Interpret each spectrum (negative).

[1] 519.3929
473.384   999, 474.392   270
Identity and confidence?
Ion formula probably C28H55O8-. Estimated probability 0.72. tR 589 s.
Peak formulas, by exact mass: 473.384 = C27H53O6- (loss of CH2O2)

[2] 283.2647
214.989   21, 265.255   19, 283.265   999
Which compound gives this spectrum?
Composition C18H35O2-; not identified further. A better scan would help confirm this. tR 600 s.

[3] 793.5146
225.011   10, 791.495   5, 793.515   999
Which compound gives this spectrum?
Composition C41H77O12S-; not identified further. A better scan would help confirm this. tR 596 s.

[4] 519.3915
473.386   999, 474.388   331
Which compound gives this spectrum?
Ion formula probably C28H55O8-. Estimated probability 0.72. tR 598 s.
Peak formulas, by exact mass: 473.386 = C27H53O6- (loss of CH2O2)

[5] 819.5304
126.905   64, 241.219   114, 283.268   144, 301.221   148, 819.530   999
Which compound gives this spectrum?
Tentatively CCCCCCC=CCC=CCCCCCCCCOCC(COC1OC(CO)C(O)C(OS(=O)(=O)O)C1O)OC(=O)CCCCCCCCCCCCCC or a related isomer (C43H80O12S, [M-H]-). tR 600 s.

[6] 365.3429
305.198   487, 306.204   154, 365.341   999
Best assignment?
Ion formula probably C24H45O2-. tR 602 s.

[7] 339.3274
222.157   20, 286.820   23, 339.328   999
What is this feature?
Composition C22H43O2-; not identified further. A better scan would help confirm this. tR 591 s.

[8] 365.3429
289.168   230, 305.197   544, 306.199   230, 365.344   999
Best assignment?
Composition C24H45O2-; not identified further. A better scan would help confirm this. tR 600 s.

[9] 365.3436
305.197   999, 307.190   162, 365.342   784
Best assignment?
Composition C24H45O2-; not identified further. A better scan would help confirm this. Much of the strong signal is not assigned to this ion. tR 599 s.

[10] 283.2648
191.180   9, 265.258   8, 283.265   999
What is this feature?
Composition C18H35O2-; not identified further. A better scan would help confirm this. tR 596 s.

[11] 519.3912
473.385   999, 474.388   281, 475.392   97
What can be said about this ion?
Ion formula probably C28H55O8-. Estimated probability 0.72. tR 597 s.
Peak formulas, by exact mass: 473.385 = C27H53O6- (loss of CH2O2)

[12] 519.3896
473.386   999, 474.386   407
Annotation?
Ion formula probably C28H55O8-. Estimated probability 0.72. tR 601 s.
Peak formulas, by exact mass: 473.386 = C27H53O6- (loss of CH2O2)

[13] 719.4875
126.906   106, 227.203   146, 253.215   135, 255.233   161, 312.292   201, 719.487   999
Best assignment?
Composition C38H72O10P-; not identified further. A better scan would help confirm this. tR 602 s.

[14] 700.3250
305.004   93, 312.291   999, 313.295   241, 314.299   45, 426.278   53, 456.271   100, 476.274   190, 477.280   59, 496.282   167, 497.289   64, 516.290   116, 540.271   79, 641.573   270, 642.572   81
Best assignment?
Formula: undetermined. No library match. tR 601 s.

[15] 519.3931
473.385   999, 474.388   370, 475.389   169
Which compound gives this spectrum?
Composition C28H55O8-; not identified further. A better scan would help confirm this. Estimated probability 0.91. tR 591 s.
Peak formulas, by exact mass: 473.385 = C27H53O6- (loss of CH2O2)

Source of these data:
Sample origin: Asparagopsis taxiformis
MS platform: Bruker timsTOF
Sampling year: 2023
Material: gametophyte thalli
Time: Summer
Sample: sample source: sample; site: Bat galim
Study: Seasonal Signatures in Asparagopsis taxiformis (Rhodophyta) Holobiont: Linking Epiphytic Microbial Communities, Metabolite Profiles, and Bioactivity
